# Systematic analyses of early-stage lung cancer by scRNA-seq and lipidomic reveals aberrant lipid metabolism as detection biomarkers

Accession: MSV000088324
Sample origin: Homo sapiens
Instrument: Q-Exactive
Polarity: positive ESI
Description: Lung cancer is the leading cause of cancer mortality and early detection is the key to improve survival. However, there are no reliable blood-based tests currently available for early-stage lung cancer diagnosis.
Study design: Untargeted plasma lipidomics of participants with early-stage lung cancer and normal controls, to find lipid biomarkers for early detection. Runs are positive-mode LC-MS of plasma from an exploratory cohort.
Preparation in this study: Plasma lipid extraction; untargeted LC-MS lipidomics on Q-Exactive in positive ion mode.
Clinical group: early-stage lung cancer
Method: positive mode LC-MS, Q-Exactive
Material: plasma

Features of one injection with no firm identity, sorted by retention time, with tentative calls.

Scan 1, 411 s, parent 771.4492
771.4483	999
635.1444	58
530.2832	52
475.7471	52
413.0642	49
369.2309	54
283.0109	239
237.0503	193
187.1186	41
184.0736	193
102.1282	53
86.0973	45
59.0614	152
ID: Low-mass fragments fit 102.1282 C6H16N+, 86.0973 C5H12N+, 59.0614 C2H7N2+. No confident formula. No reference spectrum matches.

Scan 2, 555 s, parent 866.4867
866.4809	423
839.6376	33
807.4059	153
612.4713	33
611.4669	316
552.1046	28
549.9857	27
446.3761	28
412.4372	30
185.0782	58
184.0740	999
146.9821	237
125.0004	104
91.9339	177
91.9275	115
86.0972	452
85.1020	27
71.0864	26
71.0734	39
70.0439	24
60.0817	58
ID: Low-mass fragments fit 86.0972 C5H12N+, 60.0817 C3H10N+. No confident formula. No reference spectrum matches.

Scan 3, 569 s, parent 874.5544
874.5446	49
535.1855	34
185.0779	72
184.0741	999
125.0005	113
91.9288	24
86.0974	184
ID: Ion formula probably C47H82NNaO10P+. Another ion of the same compound would help confirm this. Confidence 0.53.
Peak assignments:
86.0974: C5H12N+

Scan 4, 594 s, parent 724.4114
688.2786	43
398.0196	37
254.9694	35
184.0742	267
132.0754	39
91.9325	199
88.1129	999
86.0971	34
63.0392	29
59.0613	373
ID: Low-mass fragments fit 88.1129 C5H14N+, 59.0613 C2H7N2+. No confident formula. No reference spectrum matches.

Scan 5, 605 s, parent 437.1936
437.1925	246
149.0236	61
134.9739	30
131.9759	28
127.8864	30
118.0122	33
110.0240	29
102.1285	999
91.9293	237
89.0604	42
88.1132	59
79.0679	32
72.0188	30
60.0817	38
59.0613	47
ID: Low-mass fragments fit 102.1285 C6H16N+, 88.1132 C5H14N+. No confident formula. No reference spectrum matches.

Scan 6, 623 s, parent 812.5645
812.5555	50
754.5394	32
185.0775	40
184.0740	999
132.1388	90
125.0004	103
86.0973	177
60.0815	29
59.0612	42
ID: Low-mass fragments fit 132.1388 C7H18NO+, 86.0973 C5H12N+. No confident formula. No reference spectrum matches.

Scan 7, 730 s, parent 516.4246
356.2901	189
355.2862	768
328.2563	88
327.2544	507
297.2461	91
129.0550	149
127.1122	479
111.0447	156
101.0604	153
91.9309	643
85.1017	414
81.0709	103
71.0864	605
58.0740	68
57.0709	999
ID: Ion C29H58NO6+, likely [M+NH4]+ of C29H54O6; structure open. Confidence 0.90.
Peak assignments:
57.0709: C4H9+
71.0864: C5H11+
81.0709: C6H9+
85.1017: C6H13+
101.0604: C5H9O2+
111.0447: C6H7O2+
127.1122: C8H15O+
129.0550: C6H9O3+
297.2461: C18H33O3+
327.2544: C19H35O4+
355.2862: C21H39O4+

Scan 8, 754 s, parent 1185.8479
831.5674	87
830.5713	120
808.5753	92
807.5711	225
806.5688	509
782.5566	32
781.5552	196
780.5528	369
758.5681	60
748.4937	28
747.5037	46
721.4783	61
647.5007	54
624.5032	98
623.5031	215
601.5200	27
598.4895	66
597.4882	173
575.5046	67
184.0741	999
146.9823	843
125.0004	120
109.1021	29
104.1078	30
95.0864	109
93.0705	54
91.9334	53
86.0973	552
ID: Low-mass fragments fit 95.0864 C7H11+, 93.0705 C7H9+, 86.0973 C5H12N+. No confident formula. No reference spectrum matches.

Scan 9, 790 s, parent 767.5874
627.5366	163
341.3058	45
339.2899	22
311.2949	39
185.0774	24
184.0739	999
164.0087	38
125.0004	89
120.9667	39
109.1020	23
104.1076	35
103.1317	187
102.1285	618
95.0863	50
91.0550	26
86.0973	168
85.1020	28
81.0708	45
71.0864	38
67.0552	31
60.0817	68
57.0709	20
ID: Low-mass fragments fit 102.1285 C6H16N+, 86.0973 C5H12N+, 60.0817 C3H10N+. No confident formula. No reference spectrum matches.

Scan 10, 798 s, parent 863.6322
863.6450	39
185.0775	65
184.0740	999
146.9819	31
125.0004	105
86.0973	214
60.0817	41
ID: Likely the lipid PC 42:6 (C50H88NO8P, [M+H]+). What was isolated is the M+1 isotope of that ion. Confidence 0.73.

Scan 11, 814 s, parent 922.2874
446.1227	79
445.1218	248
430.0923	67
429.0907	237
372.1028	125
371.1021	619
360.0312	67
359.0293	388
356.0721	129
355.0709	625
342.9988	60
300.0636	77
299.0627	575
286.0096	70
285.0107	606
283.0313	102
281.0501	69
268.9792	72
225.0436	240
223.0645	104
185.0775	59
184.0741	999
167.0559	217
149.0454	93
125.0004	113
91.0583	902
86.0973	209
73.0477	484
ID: Likely siloxane background ion. Confidence 0.95.

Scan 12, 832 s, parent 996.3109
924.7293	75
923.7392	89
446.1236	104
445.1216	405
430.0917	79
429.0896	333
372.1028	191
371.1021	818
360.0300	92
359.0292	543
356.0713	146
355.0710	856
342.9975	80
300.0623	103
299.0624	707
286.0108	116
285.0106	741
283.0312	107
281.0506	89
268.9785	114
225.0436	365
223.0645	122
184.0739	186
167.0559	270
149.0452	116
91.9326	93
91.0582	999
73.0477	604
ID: Likely siloxane background ion. Confidence 0.95.

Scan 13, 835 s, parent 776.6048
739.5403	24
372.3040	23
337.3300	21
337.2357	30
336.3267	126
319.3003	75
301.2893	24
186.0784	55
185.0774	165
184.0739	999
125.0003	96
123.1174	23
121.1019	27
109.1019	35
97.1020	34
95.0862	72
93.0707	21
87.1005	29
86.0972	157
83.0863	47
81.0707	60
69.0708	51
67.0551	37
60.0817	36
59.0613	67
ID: Low-mass fragments fit 95.0862 C7H11+, 86.0972 C5H12N+, 81.0707 C6H9+, 69.0708 C5H9+, 59.0613 C2H7N2+. No confident formula. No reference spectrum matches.

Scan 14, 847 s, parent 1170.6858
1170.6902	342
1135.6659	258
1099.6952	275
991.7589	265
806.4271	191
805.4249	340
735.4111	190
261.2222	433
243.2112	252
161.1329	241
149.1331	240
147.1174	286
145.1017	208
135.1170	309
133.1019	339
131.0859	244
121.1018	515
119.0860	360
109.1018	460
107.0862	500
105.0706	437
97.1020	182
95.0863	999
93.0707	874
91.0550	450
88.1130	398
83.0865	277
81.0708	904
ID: Low-mass fragments fit 149.1331 C11H17+, 147.1174 C11H15+, 145.1017 C11H13+, 133.1019 C10H13+, 131.0859 C10H11+, 121.1018 C9H13+, 119.0860 C9H11+, 109.1018 C8H13+, 107.0862 C8H11+, 105.0706 C8H9+, 97.1020 C7H13+, 95.0863 C7H11+, 93.0707 C7H9+, 91.0550 C7H7+, 88.1130 C5H14N+, 83.0865 C6H11+, 81.0708 C6H9+. No confident formula. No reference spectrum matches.

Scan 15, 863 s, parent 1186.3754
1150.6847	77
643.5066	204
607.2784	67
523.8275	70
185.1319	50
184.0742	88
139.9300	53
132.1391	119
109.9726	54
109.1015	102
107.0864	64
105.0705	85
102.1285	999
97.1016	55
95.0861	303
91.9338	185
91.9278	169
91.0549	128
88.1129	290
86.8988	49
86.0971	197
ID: Low-mass fragments fit 132.1391 C7H18NO+, 109.1015 C8H13+, 107.0864 C8H11+, 105.0705 C8H9+, 102.1285 C6H16N+, 97.1016 C7H13+, 95.0861 C7H11+, 91.0549 C7H7+, 88.1129 C5H14N+, 86.0971 C5H12N+. No confident formula. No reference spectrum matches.

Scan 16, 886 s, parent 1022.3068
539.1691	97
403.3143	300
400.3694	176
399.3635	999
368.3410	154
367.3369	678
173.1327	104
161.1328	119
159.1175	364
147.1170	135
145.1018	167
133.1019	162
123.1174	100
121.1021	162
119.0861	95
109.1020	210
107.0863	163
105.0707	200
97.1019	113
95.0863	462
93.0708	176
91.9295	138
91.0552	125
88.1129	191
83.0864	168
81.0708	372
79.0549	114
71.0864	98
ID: Low-mass fragments fit 159.1175 C12H15+, 145.1018 C11H13+, 133.1019 C10H13+, 123.1174 C9H15+, 121.1021 C9H13+, 119.0861 C9H11+, 109.1020 C8H13+, 107.0863 C8H11+, 105.0707 C8H9+, 97.1019 C7H13+, 95.0863 C7H11+, 93.0708 C7H9+, 91.0552 C7H7+, 88.1129 C5H14N+, 83.0864 C6H11+, 81.0708 C6H9+, 79.0549 C6H7+, 71.0864 C5H11+. No confident formula. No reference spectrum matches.

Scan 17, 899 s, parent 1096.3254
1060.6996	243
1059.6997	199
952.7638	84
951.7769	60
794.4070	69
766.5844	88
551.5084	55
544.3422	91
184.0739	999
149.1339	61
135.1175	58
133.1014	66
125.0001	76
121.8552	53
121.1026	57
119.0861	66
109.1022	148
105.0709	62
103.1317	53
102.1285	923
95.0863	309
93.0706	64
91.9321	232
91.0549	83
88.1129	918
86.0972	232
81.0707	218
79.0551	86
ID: Low-mass fragments fit 149.1339 C11H17+, 135.1175 C10H15+, 121.1026 C9H13+, 119.0861 C9H11+, 109.1022 C8H13+, 105.0709 C8H9+, 102.1285 C6H16N+, 95.0863 C7H11+, 93.0706 C7H9+, 91.0549 C7H7+, 88.1129 C5H14N+, 86.0972 C5H12N+, 81.0707 C6H9+, 79.0551 C6H7+. No confident formula. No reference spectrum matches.

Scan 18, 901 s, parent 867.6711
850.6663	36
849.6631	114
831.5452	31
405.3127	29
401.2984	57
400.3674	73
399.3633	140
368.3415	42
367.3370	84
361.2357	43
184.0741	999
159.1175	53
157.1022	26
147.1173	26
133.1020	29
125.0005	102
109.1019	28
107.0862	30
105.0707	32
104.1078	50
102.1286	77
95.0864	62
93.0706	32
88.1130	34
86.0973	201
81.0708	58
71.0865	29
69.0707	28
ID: Losses from the precursor: H2O to 849.6631. Low-mass fragments fit 159.1175 C12H15+, 104.1078 C5H14NO+, 102.1286 C6H16N+, 95.0864 C7H11+, 86.0973 C5H12N+, 81.0708 C6H9+. No confident formula. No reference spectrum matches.

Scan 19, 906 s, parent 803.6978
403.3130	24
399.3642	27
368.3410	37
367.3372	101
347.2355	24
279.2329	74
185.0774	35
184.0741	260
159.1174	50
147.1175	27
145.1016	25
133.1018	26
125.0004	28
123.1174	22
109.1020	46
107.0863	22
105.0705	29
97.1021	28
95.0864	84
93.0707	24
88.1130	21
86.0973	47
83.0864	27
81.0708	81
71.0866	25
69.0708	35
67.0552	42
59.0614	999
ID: Low-mass fragments fit 95.0864 C7H11+, 81.0708 C6H9+, 59.0614 C2H7N2+. No confident formula. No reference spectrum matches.
